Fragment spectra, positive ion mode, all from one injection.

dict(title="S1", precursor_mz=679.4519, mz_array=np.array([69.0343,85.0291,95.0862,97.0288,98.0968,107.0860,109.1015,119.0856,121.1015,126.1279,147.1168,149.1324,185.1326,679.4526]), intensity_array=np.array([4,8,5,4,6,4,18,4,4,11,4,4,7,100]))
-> By mass alone: 149.1324 C11H17+, 147.1168 C11H15+, 126.1279 C8H16N+, 121.1015 C9H13+, 119.0856 C9H11+, 109.1015 C8H13+, 107.0860 C8H11+, 98.0968 C6H12N+, 97.0288 C5H5O2+, 95.0862 C7H11+, 85.0291 C4H5O2+. Ranked ion formulas (unconfirmed): C37H63N2O9+ 0.33. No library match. Collision energy 27.5.

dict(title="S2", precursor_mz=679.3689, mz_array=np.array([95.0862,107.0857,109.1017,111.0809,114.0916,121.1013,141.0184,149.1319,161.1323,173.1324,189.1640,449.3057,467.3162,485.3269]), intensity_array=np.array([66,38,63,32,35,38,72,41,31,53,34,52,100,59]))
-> Best ion formula, uncertain: C36H55O12+. Confidence 0.89. Collision energy 27.5.
Assigned peaks: 95.0862 = C7H11+; 107.0857 = C8H11+; 109.1017 = C8H13+; 111.0809 = C7H11O+; 121.1013 = C9H13+; 141.0184 = C6H5O4+; 149.1319 = C11H17+; 161.1323 = C12H17+; 173.1324 = C13H17+; 189.1640 = C14H21+; 449.3057 = C30H41O3+; 467.3162 = C30H43O4+; 485.3269 = C30H45O5+

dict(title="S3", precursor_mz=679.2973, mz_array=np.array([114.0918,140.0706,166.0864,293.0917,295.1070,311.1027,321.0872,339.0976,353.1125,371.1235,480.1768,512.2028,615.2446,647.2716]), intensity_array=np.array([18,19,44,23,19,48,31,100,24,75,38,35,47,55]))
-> Neutral losses: CH4O to 647.2716. By mass alone: 140.0706 C7H10NO2+, 114.0918 C6H12NO+. Formula: undetermined. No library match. Collision energy 27.5.

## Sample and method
Species named by the depositors: Astragalus membranaceus
MS platform: Q Exactive
Dataset: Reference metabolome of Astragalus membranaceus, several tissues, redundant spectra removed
